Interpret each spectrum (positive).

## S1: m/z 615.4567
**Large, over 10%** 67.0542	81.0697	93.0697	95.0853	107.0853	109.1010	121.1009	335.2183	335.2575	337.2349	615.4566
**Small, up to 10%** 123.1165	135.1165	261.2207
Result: C36H64NaO6+; most likely C36H64O6 as [M+Na]+. No structure assigned. A better scan would help confirm this. Estimated probability 0.75. RT 539 s.

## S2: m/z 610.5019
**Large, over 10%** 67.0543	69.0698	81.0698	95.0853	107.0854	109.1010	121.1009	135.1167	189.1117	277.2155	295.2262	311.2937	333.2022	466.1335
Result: Tentative composition C36H68NO6+. Another ion of the same compound would help confirm this. Estimated probability 0.86. RT 539 s.

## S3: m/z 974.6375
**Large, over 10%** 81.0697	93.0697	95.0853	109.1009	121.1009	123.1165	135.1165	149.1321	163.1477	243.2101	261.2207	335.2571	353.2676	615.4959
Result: By mass alone: 149.1321 C11H17+, 135.1165 C10H15+, 109.1009 C8H13+, 95.0853 C7H11+, 81.0697 C6H9+. RT 539 s.

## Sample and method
Species: Alternaria
Mass spectrometer: Q Exactive
Study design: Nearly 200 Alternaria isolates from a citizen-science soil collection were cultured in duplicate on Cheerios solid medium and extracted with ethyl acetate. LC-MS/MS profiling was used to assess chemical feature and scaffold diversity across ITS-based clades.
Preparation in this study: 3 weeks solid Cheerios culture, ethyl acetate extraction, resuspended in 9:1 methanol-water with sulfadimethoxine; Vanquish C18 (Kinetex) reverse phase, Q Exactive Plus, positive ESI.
Extract: ethyl acetate
Time: 3 weeks
Material: fungal culture extract
Method: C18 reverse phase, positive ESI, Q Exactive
Project: Chemical and Genetic Fungal Diversity
